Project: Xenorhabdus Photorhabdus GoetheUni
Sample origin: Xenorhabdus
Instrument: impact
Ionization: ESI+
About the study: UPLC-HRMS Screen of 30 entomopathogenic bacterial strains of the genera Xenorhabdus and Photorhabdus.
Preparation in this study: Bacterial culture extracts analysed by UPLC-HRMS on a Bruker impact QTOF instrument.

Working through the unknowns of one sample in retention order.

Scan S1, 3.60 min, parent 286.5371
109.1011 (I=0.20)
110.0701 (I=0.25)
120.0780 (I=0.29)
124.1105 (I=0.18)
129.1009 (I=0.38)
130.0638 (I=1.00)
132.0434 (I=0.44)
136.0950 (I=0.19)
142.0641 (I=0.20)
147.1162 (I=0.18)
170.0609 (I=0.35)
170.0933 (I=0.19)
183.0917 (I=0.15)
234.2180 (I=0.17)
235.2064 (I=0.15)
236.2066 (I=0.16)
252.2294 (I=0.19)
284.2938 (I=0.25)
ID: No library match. No formula scored well.

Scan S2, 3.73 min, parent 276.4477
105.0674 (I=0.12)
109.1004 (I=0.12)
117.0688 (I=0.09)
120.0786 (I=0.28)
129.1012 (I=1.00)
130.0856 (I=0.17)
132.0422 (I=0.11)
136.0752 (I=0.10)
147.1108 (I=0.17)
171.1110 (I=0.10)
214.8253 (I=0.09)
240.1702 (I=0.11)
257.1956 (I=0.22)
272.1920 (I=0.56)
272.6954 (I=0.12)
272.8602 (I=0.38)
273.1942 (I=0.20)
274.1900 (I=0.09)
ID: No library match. No formula scored well.

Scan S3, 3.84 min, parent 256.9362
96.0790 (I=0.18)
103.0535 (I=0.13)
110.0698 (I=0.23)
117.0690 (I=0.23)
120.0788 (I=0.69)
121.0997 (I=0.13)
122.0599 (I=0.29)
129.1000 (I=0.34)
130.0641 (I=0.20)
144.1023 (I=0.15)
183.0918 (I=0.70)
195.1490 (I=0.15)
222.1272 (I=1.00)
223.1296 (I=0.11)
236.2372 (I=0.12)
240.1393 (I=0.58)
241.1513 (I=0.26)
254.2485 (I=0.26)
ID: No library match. No formula scored well.

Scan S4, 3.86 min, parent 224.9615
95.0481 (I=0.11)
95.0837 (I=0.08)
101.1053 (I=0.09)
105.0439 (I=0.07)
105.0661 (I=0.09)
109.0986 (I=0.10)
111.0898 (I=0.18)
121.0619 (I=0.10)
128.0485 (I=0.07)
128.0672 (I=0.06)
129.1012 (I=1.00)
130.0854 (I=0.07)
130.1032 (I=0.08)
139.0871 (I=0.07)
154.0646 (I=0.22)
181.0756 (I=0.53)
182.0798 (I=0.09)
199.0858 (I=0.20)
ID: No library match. No formula scored well.

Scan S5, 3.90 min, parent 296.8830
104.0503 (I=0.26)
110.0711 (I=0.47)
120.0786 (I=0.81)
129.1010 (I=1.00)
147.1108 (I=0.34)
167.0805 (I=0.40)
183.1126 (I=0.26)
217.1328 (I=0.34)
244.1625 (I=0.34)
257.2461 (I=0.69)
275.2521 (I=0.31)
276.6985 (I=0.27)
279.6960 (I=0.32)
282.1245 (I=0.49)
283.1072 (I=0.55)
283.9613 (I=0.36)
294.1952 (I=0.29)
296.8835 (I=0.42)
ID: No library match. No formula scored well.

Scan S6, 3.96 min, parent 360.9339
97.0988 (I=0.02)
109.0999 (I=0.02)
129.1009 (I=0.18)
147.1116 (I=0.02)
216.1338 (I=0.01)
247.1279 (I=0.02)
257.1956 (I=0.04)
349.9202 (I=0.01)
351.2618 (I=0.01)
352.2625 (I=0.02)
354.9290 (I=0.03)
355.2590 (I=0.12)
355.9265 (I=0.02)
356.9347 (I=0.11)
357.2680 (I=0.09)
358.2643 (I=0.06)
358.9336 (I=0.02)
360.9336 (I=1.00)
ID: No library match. No formula scored well. Fragments with one fitting formula: 97.0988 C7H13+.

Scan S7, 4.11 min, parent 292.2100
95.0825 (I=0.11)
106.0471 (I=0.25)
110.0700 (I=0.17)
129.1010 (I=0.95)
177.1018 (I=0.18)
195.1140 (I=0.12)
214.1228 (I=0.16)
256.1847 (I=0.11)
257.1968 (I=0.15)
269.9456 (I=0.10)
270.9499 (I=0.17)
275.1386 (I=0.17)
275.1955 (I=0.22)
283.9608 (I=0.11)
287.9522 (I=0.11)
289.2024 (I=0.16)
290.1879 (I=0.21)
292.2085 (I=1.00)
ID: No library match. No formula scored well. Fragments with one fitting formula: 106.0471 C3H8NO3+.

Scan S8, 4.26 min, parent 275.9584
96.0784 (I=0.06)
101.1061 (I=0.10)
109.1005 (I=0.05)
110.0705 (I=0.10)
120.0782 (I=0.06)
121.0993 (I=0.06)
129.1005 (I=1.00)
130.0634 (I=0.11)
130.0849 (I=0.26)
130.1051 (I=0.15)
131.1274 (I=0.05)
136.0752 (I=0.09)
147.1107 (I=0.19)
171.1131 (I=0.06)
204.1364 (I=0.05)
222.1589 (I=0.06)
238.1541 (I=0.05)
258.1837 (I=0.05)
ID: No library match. No formula scored well.

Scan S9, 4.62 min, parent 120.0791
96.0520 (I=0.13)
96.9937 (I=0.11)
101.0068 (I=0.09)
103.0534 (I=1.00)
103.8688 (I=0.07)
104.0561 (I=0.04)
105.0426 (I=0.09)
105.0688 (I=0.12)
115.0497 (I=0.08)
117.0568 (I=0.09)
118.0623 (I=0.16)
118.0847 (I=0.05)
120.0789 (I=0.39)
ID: Tentative composition C8H10N+. A better scan would help confirm this.
Annotated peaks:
  103.0534 C8H7+ loss of NH3
  120.0789 C8H10N+ precursor

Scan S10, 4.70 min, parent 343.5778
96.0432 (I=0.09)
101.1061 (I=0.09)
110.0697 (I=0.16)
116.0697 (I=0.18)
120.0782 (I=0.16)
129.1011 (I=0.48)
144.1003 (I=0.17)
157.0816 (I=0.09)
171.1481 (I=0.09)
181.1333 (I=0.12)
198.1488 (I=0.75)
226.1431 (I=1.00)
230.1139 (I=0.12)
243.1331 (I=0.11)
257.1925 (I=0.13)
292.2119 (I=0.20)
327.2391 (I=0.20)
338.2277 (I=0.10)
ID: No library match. No formula scored well. Fragments with one fitting formula: 116.0697 C5H10NO2+, 101.1061 C5H13N2+.

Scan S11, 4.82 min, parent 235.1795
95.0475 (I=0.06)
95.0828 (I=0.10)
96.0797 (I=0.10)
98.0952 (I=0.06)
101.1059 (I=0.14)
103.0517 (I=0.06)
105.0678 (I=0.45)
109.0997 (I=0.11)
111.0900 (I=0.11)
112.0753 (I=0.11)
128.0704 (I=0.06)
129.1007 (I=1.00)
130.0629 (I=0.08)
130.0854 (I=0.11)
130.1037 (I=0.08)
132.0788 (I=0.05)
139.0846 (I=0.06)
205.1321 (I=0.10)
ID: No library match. Tentative formulas, best first: C14H23N2O+ 0.46. Fragments with one fitting formula: 101.1059 C5H13N2+, 98.0952 C6H12N+.

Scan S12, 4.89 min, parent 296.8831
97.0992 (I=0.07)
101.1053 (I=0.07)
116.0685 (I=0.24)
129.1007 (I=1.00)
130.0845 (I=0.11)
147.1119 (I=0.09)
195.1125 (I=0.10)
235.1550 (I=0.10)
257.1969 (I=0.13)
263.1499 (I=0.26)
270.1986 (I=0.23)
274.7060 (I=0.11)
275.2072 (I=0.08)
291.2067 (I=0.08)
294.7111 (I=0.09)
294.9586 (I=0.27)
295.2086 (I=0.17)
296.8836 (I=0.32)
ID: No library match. No formula scored well.

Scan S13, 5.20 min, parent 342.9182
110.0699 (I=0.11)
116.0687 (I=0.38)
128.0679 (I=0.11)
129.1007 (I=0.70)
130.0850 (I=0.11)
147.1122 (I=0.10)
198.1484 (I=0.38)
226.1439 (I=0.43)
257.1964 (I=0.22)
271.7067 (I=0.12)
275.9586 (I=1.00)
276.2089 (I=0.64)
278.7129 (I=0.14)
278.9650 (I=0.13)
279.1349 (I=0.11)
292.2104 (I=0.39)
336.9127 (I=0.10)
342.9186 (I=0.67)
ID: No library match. No formula scored well. Fragments with one fitting formula: 116.0687 C5H10NO2+.

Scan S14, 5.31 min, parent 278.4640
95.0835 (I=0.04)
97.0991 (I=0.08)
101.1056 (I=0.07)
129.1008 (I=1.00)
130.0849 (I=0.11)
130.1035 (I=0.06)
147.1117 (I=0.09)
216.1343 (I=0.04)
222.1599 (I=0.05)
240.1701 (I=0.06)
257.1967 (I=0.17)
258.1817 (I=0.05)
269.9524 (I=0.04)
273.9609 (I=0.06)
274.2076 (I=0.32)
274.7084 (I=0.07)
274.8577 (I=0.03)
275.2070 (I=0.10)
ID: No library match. No formula scored well.

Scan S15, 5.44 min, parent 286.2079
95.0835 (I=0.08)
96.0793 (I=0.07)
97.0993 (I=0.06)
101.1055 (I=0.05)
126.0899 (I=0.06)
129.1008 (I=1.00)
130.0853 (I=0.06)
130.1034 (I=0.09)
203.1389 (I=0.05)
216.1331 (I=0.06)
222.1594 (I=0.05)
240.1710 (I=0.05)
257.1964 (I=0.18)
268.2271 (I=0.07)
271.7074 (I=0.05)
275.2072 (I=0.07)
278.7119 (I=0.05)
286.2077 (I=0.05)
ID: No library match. No formula scored well. Fragments with one fitting formula: 101.1055 C5H13N2+, 97.0993 C7H13+.

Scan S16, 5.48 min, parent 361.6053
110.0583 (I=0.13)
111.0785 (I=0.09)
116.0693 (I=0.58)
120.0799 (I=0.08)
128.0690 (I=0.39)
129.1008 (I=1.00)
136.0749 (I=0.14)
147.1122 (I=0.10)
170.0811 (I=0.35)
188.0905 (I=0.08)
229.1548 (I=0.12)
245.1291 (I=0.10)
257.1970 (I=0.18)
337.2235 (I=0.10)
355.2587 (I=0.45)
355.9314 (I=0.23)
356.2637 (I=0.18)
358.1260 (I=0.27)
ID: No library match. No formula scored well. Fragments with one fitting formula: 116.0693 C5H10NO2+.

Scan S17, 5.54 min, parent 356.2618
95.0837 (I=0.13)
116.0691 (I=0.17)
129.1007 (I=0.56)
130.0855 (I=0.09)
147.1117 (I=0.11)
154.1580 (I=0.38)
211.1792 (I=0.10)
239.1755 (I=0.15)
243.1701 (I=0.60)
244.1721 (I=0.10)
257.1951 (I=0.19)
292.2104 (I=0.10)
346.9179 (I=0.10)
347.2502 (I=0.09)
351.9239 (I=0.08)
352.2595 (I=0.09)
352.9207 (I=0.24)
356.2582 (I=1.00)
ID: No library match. No formula scored well. Fragments with one fitting formula: 154.1580 C10H20N+, 116.0691 C5H10NO2+.

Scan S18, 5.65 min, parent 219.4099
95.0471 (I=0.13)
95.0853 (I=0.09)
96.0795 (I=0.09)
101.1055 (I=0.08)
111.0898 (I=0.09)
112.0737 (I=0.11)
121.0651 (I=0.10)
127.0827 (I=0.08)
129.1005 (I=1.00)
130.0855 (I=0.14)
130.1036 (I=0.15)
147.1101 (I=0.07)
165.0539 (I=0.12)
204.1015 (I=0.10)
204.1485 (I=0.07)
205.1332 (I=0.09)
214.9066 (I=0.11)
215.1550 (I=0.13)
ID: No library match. No formula scored well.

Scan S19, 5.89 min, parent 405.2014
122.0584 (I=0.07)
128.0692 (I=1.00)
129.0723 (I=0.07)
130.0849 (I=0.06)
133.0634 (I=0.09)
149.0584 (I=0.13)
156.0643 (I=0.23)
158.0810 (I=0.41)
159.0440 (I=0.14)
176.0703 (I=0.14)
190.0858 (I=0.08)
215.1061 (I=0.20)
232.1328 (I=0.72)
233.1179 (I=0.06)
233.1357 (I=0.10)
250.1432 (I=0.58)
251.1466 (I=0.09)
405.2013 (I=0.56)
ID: C21H29N2O6+; most likely C21H28N2O6 as [M+H]+. No structure assigned. Class: Benzopyrans.
Annotated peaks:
  122.0584 C7H8NO+
  128.0692 C6H10NO2+
  130.0849 C6H12NO2+
  133.0634 C9H9O+
  149.0584 C9H9O2+
  156.0643 C7H10NO3+
  158.0810 C7H12NO3+
  159.0440 C10H7O2+
  176.0703 C10H10NO2+
  190.0858 C11H12NO2+
  215.1061 C14H15O2+
  232.1328 C14H18NO2+
  250.1432 C14H20NO3+
  405.2013 C21H29N2O6+ precursor
Chance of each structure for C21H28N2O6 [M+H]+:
  CC(C)CC(NC(=O)C(O)C(=O)C1CCCN1)C1Cc2cccc(O)c2C(=O)O1 (in silico) (0.14)
  other (0.86)

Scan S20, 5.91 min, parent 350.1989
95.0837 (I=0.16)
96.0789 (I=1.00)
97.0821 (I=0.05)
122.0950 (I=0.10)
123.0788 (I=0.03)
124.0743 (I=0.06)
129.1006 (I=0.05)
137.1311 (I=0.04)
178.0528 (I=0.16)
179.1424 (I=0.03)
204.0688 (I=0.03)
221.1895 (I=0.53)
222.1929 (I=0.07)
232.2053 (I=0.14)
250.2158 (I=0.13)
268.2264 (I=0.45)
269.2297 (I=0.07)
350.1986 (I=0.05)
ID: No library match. Tentative formulas, best first: C16H32NO5S+ 0.27.

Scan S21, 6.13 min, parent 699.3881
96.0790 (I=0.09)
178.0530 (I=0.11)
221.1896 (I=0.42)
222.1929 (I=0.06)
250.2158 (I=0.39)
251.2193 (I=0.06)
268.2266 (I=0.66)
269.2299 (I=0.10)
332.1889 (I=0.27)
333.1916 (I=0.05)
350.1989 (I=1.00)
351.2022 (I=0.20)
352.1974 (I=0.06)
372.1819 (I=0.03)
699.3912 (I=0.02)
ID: The ion at 350.1989 would be the monomer if this is a proton-bound dimer. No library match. Tentative formulas, best first: C41H52FN4O5+ 0.45.

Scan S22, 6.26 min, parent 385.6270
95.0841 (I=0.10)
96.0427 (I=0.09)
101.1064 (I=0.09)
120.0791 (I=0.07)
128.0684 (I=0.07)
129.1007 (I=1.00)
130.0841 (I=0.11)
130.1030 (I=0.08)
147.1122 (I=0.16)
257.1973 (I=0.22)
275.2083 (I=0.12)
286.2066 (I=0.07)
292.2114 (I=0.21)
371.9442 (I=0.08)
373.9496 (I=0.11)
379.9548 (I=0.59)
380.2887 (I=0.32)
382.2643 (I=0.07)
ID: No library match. No formula scored well. Fragments with one fitting formula: 101.1064 C5H13N2+.

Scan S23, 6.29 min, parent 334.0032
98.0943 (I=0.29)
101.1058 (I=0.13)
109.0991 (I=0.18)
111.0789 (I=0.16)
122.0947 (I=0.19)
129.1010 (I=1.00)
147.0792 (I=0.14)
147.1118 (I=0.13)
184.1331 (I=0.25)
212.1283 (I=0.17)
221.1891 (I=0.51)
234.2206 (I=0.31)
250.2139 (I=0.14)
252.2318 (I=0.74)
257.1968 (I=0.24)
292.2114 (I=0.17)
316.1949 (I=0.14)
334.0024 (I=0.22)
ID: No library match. No formula scored well. Fragments with one fitting formula: 101.1058 C5H13N2+, 98.0943 C6H12N+.

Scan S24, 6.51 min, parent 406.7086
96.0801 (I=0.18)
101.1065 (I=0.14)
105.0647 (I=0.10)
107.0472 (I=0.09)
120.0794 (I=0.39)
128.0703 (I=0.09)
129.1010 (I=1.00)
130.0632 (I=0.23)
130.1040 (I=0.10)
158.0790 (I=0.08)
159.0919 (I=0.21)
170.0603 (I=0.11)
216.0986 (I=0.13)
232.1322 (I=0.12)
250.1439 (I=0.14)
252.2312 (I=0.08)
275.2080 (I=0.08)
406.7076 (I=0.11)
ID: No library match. No formula scored well. Fragments with one fitting formula: 101.1065 C5H13N2+.

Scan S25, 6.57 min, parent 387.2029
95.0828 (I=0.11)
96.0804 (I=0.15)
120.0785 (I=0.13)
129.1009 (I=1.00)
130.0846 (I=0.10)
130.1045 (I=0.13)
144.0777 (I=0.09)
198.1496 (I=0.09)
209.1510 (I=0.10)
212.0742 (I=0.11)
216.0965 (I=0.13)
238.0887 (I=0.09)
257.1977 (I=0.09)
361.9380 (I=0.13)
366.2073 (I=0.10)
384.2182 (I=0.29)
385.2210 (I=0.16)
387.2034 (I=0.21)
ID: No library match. No formula scored well. Fragments with one fitting formula: 96.0804 C6H10N+.
